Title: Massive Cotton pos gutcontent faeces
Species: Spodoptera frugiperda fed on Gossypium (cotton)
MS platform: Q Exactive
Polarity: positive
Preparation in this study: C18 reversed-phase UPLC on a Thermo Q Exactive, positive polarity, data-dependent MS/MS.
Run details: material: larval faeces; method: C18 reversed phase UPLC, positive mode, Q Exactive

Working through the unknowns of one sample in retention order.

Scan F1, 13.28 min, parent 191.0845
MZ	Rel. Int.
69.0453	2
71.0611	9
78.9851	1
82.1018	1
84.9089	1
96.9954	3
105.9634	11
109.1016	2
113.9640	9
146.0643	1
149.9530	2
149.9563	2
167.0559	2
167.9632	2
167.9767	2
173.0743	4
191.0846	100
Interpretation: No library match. Formula: undetermined. Neutral losses: H2O to 173.0743, CH3NO to 146.0643. Small ions: 109.1016 C8H13+, 71.0611 C3H7N2+, 69.0453 C3H5N2+.

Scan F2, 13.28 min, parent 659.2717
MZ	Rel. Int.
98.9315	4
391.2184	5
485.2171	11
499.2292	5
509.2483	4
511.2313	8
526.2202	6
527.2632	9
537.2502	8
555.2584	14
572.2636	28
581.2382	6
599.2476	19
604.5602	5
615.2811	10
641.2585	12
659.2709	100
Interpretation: Ion formula probably C35H39N4O9+. A better scan would help confirm this.

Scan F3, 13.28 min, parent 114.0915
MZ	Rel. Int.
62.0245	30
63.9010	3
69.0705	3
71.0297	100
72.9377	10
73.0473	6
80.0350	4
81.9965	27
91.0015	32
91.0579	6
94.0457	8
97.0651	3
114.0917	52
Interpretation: Ion formula probably C6H12NO+. The call may need more than this one scan. Some main peaks are unassigned, so the spectrum may be mixed.

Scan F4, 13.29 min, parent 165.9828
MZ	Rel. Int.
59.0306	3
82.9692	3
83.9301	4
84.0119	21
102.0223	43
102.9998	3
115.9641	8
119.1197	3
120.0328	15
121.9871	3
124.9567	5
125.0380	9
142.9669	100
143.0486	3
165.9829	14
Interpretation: Reads as inorganic or metal-containing ion. A better scan would help confirm this.

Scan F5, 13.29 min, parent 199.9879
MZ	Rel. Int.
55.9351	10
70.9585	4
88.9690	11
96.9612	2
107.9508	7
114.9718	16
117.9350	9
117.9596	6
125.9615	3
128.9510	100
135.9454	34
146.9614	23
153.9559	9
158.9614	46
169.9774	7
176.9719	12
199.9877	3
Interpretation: Reads as inorganic or metal-containing ion.

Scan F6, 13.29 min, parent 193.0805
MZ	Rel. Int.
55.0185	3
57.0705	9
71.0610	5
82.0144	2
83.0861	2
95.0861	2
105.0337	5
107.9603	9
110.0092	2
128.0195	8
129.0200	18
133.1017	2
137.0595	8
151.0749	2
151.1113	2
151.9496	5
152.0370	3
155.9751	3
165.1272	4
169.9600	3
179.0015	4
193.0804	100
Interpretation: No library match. Formula: undetermined. Small ions: 133.1017 C10H13+, 71.0610 C3H7N2+.

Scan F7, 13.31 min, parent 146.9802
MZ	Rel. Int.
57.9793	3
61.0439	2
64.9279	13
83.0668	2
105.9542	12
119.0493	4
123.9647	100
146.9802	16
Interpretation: Probably not a sample metabolite as such: magnesium adduct ion, MgC2H4N2O2Cl+.

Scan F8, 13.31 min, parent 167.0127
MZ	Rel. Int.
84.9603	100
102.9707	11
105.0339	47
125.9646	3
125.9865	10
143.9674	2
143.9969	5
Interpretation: Reads as inorganic or metal-containing ion.

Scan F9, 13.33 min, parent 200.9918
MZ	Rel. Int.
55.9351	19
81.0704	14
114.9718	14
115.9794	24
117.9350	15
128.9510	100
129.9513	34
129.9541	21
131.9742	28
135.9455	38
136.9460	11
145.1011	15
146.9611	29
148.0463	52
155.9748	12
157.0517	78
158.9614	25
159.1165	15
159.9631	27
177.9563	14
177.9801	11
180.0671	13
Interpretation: Reads as inorganic or metal-containing ion.

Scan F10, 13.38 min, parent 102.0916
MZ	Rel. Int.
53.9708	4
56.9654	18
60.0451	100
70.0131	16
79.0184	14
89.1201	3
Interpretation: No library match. Formula candidates: C5H12NO+ (39% of fragment height). Neutral losses: C3H6 to 60.0451. Small ions: 60.0451 C2H6NO+.

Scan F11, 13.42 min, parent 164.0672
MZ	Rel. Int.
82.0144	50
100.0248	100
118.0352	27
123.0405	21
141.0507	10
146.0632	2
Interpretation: Probably not a sample metabolite as such: magnesium adduct ion, MgC6H10N3O+.

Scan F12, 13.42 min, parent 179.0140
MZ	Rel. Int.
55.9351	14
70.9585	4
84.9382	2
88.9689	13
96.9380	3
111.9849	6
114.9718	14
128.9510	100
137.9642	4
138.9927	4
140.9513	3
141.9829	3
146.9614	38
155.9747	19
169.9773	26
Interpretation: Reads as inorganic or metal-containing ion.

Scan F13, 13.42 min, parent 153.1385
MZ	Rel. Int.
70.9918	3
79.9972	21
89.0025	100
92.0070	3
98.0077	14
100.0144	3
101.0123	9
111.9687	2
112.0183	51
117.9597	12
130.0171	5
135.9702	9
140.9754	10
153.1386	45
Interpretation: The ion is C9H17N2+. Another ion of the same compound would help confirm this. Some main peaks are unassigned, so the spectrum may be mixed.

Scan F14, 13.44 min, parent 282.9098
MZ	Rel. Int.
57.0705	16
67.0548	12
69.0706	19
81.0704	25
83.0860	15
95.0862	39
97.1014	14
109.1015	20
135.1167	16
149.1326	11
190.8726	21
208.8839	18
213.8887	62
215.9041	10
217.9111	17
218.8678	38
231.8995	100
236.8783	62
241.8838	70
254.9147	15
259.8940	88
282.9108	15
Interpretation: Reads as inorganic or metal-containing ion.

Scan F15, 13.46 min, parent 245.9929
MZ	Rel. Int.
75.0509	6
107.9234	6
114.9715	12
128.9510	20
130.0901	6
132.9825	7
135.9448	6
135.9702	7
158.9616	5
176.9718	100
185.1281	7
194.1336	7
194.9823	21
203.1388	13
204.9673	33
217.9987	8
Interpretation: Reads as inorganic or metal-containing ion.

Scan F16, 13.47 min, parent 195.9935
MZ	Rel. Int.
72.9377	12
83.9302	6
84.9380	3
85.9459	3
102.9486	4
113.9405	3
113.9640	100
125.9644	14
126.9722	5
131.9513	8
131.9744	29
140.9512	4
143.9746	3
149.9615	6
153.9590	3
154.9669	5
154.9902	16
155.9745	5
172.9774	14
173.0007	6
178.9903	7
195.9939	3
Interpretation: Reads as inorganic or metal-containing ion.

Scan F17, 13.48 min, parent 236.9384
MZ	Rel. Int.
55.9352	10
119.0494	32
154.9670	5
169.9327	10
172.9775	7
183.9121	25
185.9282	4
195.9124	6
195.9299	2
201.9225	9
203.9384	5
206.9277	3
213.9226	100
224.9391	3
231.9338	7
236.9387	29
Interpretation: Reads as inorganic or metal-containing ion.

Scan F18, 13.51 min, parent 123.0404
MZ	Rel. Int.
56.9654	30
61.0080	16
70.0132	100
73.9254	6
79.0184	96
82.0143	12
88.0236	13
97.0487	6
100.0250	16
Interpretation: Probably not a sample metabolite as such: magnesium adduct ion, MgC4H7N2O+.

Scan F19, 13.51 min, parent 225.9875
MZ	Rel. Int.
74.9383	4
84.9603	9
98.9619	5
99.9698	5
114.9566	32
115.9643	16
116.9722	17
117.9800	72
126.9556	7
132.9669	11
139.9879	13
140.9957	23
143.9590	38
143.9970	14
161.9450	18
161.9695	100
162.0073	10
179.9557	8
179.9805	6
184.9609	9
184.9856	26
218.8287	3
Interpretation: Reads as inorganic or metal-containing ion.

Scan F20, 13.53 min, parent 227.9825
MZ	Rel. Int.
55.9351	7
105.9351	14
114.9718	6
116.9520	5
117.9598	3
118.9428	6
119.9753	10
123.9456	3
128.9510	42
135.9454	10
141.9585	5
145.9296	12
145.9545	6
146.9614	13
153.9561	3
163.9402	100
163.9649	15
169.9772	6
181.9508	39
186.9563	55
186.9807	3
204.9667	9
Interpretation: Reads as inorganic or metal-containing ion.

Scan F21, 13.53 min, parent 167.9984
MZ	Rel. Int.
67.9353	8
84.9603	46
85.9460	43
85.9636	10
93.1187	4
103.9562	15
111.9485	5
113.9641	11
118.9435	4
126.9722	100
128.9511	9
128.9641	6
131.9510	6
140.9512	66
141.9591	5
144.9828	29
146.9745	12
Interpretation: Reads as inorganic or metal-containing ion.

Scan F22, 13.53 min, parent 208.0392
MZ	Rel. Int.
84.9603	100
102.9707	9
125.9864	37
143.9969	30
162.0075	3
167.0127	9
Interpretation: Probably not a sample metabolite as such: calcium adduct ion, CaC7H10N3O2+.
